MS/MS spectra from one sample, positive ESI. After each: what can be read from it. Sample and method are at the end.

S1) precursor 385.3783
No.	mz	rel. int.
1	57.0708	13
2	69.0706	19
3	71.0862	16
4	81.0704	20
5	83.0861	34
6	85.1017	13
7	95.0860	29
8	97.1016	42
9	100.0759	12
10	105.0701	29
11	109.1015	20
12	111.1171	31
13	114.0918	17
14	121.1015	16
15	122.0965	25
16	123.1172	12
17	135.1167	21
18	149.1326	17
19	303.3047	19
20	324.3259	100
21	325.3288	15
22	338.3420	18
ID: Formula candidates: C23H49N2O2+, score 0.65. If right, neutral C23H48N2O2, [M+H]+. Assuming C23H49N2O2+: main product ions: 338.3420 C22H44NO+, 324.3259 C21H42NO+, 303.3047 C22H39+, 149.1326 C11H17+, 135.1167 C10H15+, 122.0965 C8H12N+, 121.1015 C9H13+, 114.0918 C6H12NO+, 111.1171 C8H15+, 109.1015 C8H13+, 105.0701 C8H9+, 100.0759 C5H10NO+, 97.1016 C7H13+, 95.0860 C7H11+, 85.1017 C6H13+, 83.0861 C6H11+, 81.0704 C6H9+, 71.0862 C5H11+, 69.0706 C5H9+, 57.0708 C4H9+. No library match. Observed at 339 s.

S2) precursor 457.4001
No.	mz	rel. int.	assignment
1	60.0817	11	C3H10N+
2	70.0659	21	C4H8N+
3	71.0497	9	C4H7O+
4	74.0971	60	C4H12N+
5	80.9485	35
6	82.9454	21
7	89.0603	11
8	90.9769	15
9	95.0858	9	C7H11+
10	107.9670	16
11	112.0759	9	C6H10NO+
12	116.0708	100	C5H10NO2+
13	123.1167	10
14	158.0811	44	C7H12NO3+
15	232.9281	11
16	250.9388	13
17	345.1611	26
18	380.3152	24
19	398.3261	52	C23H44NO4+ (loss of C3H9N)
20	401.2241	73
21	402.2277	14
22	457.3998	75	C26H53N2O4+ precursor
ID: Tentative composition C26H53N2O4+. This ion alone may not settle the call. Observed at 339 s.

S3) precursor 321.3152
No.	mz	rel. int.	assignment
1	57.0707	30	C4H9+
2	67.0550	22	C5H7+
3	69.0706	63	C5H9+
4	71.0862	25	C5H11+
5	81.0705	64	C6H9+
6	83.0861	98	C6H11+
7	85.1017	18	C6H13+
8	90.9771	13
9	95.0860	87	C7H11+
10	97.1016	100	C7H13+
11	107.0859	14	C8H11+
12	109.1015	71	C8H13+
13	111.1171	55	C8H15+
14	121.1014	39	C9H13+
15	123.1171	37
16	125.1327	13	C9H17+ (loss of C13H24O)
17	135.1169	44	C10H15+ (loss of C12H26O)
18	137.1326	17	C10H17+ (loss of C12H24O)
19	149.1325	26	C11H17+ (loss of C11H24O)
20	299.0609	12
21	303.3045	37	C22H39+ (loss of H2O)
22	321.3150	54	C22H41O+ precursor
ID: Ion formula C22H41O+; adduct and structure open. A better scan would help confirm this. Observed at 340 s.

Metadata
Instrument: Q Exactive Plus
Run type: pooled QC
Project: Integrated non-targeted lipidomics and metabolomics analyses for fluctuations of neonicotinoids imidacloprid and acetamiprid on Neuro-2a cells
